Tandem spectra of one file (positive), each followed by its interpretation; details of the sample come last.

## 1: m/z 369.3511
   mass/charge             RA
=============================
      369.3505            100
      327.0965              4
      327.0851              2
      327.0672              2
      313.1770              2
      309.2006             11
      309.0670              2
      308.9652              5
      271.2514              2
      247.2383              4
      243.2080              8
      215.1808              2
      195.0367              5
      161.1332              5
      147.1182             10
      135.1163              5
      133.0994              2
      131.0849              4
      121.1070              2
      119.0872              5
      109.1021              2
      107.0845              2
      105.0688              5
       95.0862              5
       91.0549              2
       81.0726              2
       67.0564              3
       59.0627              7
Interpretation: Tentative composition C27H45+. tR 180 s.

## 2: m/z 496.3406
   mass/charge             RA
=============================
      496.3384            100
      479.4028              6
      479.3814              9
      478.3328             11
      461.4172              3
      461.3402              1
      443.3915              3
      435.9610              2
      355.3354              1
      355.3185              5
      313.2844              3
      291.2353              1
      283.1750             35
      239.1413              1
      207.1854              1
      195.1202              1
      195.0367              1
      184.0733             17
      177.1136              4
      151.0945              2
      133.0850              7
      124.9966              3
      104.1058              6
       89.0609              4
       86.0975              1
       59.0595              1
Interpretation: The ion is C24H51NO7P+. This scan alone may not settle the call. tR 181 s.

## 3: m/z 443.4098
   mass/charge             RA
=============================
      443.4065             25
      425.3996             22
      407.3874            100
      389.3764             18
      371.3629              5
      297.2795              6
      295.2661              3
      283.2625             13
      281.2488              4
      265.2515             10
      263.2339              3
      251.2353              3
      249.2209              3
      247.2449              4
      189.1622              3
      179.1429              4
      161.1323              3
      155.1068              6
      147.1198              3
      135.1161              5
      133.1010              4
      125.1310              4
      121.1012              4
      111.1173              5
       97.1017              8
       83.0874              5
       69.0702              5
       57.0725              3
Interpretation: [M+H]+ of C27H54O4; a weak lead is 18,21-dihydroxyheptacosanoic acid, CCCCCCC(O)CCC(O)CCCCCCCCCCCCCCCCC(=O)O or something close to it. Estimated probability 0.51. tR 184 s.
Peaks:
  69.0702: C5H9+
  97.1017: C7H13+
  111.1173: C8H15+
  121.1012: C9H13+
  133.1010: C10H13+
  135.1161: C10H15+
  155.1068: C9H15O2+
  283.2625: C18H35O2+
  297.2795: C19H37O2+
  389.3764: C27H49O+ loss of 3 H2O
  407.3874: C27H51O2+ loss of 2 H2O
  425.3996: C27H53O3+ loss of H2O
  443.4065: precursor
Chance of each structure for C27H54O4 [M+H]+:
  21% 17,20-dihydroxyheptacosanoic acid, CCCCCCCC(O)CCC(O)CCCCCCCCCCCCCCCC(=O)O
  8% 10,13-dihydroxyheptacosanoic acid, CCCCCCCCCCCCCCC(O)CCC(O)CCCCCCCCC(=O)O
  7% 18,21-dihydroxyheptacosanoic acid, CCCCCCC(O)CCC(O)CCCCCCCCCCCCCCCCC(=O)O
  5% 16,19-dihydroxyheptacosanoic acid, CCCCCCCCC(O)CCC(O)CCCCCCCCCCCCCCC(=O)O
  59% other

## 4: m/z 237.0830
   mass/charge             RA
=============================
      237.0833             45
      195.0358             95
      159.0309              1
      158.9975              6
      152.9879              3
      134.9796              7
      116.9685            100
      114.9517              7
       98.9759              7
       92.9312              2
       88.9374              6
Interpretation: Likely calcium adduct ion: CaC8H21O3S+. Estimated probability 0.93. tR 185 s.

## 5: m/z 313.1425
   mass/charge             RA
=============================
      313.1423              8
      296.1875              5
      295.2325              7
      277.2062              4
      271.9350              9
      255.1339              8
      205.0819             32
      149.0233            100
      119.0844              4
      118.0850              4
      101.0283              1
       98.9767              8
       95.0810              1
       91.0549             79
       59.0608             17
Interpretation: [M+H]+ of C19H20O4; a weak lead is Benzyl butyl phthalate, CCCCOC(=O)c1ccccc1C(=O)OCc1ccccc1 or something close to it. This spectrum alone may not be enough to confirm it. Estimated probability 0.59. tR 185 s.
Peaks:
  91.0549: C7H7+
  149.0233: C8H5O3+
  313.1423: precursor
Chance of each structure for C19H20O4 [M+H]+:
  59% Benzyl butyl phthalate, CCCCOC(=O)c1ccccc1C(=O)OCc1ccccc1
  41% other

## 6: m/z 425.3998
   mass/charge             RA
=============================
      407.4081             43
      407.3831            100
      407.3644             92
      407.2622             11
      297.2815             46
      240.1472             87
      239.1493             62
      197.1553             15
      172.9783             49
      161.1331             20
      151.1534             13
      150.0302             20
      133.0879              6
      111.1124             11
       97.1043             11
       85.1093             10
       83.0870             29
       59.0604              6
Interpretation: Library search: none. No confident formula. Low-mass fragments fit 161.1331 C12H17+, 59.0604 C2H7N2+. tR 186 s.

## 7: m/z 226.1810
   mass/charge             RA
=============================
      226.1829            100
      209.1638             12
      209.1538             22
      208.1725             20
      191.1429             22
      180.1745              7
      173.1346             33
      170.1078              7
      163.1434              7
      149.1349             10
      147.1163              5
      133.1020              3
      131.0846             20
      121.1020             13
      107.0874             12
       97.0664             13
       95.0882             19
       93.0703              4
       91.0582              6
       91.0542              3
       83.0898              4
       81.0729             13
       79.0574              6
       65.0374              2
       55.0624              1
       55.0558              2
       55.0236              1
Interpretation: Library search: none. No confident formula. Low-mass fragments fit 121.1020 C9H13+, 93.0703 C7H9+. tR 187 s.

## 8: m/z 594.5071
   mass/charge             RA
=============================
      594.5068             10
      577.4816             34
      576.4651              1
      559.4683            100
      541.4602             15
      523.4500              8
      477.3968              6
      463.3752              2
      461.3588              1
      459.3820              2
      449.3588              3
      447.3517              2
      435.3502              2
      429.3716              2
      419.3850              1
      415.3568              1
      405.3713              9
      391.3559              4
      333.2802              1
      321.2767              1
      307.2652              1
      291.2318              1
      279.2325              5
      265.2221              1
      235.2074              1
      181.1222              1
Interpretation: Ion C36H68NO5+, likely [M+NH4]+ of C36H64O5; structure open. tR 189 s.

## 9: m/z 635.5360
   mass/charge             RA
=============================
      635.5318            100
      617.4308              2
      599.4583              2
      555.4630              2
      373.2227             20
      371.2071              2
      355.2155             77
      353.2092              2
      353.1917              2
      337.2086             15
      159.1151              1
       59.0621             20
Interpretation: Tentative composition C38H71N2O5+. Another ion of the same compound would help confirm this. tR 189 s.

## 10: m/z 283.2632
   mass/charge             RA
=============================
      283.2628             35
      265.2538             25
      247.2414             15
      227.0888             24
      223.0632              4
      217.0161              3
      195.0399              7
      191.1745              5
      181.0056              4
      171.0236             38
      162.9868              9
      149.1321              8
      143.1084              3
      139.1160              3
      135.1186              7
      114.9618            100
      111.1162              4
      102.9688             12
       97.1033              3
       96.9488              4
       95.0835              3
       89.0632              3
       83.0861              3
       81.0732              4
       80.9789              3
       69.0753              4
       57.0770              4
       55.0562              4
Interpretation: The ion is C18H35O2+. Much of the strong signal is not assigned to this ion. tR 191 s.

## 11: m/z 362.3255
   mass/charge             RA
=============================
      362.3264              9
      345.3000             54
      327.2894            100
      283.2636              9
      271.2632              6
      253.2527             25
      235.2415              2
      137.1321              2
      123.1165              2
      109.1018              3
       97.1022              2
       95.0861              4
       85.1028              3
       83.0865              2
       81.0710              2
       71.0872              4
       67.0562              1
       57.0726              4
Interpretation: Likely the lipid MG 17:0 (C20H40O4, [M+NH4]+). Estimated probability 0.83. tR 193 s.
Peaks:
  95.0861: C7H11+
  253.2527: C17H33O+
  271.2632: C17H35O2+ loss of C3H9NO2
  283.2636: C18H35O2+ loss of C2H9NO2
  327.2894: C20H39O3+ loss of H2O + NH3
  345.3000: C20H41O4+ loss of NH3
  362.3264: precursor

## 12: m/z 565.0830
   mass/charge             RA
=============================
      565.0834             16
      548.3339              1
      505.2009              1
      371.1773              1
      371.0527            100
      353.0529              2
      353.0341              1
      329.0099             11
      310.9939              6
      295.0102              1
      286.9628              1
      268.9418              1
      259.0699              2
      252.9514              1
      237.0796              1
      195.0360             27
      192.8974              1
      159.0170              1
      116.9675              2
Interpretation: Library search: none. Tentative formulas, best first: C16H27N2O16P2+, score 0.18. tR 194 s.

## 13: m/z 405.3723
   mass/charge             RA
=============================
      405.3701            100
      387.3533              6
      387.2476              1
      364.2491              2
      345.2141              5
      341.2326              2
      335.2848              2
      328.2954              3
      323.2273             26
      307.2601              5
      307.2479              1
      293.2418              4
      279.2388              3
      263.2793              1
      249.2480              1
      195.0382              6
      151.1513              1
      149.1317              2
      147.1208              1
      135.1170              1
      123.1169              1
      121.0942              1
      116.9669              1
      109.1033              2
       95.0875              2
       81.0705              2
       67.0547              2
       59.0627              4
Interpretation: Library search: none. No confident formula. Low-mass fragments fit 81.0705 C6H9+, 67.0547 C5H7+. tR 195 s.

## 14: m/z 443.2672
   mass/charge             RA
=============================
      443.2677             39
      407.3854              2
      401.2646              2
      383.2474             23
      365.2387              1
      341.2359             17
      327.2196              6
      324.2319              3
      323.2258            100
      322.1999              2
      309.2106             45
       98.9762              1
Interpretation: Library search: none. Tentative formulas, best first: C20H45O6P2+, score 0.17. Losses from the precursor: C2H4O2 to 383.2474. tR 196 s.

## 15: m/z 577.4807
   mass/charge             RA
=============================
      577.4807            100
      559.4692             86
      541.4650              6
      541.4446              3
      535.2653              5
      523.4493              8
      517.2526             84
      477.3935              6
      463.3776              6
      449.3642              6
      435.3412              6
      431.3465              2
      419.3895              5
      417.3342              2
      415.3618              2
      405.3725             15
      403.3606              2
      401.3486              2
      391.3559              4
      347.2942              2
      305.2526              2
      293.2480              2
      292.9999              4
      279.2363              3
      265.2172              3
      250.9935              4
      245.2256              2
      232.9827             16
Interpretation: Tentative composition C36H65O5+. This scan alone may not settle the call. tR 197 s.

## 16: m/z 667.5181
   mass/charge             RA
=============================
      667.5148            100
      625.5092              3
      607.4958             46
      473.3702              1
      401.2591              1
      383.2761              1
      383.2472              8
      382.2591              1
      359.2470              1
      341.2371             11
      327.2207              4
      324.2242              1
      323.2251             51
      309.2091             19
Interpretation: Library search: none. Tentative formulas, best first: C45H67N2O2+, score 0.11. tR 199 s.

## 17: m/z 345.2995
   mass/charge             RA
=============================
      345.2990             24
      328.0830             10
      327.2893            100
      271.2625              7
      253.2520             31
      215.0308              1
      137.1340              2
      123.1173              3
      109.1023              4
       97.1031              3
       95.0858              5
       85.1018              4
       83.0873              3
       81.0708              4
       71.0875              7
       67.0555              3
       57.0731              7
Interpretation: A weak lead: MG 17:0, C20H40O4, [M+H]+. Estimated probability 0.62. tR 201 s.
Peaks:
  85.1018: C6H13+
  95.0858: C7H11+
  109.1023: C8H13+
  253.2520: C17H33O+ loss of C3H8O3
  271.2625: C17H35O2+ loss of C3H6O2
  327.2893: C20H39O3+ loss of H2O
  345.2990: precursor

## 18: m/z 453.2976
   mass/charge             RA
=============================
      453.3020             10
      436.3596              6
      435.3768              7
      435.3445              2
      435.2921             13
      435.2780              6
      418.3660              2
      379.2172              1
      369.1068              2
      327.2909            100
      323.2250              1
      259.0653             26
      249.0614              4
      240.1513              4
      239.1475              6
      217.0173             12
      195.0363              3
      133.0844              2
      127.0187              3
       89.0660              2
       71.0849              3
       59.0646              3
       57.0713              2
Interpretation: Ion C22H46O7P+, likely [M+H]+ of C22H45O7P; structure open. This scan alone may not settle the call. Estimated probability 0.70. tR 202 s.
Peaks:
  327.2909: C20H39O3+
  453.3020: precursor
Chance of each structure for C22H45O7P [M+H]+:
  10% CCCCCCCCCCCCCCCCC(=O)OCC(O)COP(=O)(OC)OC (in silico)
  90% other

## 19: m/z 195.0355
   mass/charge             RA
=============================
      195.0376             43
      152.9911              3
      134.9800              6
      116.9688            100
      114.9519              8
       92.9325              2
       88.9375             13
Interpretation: Likely inorganic or metal-containing ion. Estimated probability 0.80. tR 203 s.

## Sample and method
Species: Homo sapiens
This injection: material: fasted plasma; method: positive mode QTOF; clinical group: bipolar disorder (type I)
Title: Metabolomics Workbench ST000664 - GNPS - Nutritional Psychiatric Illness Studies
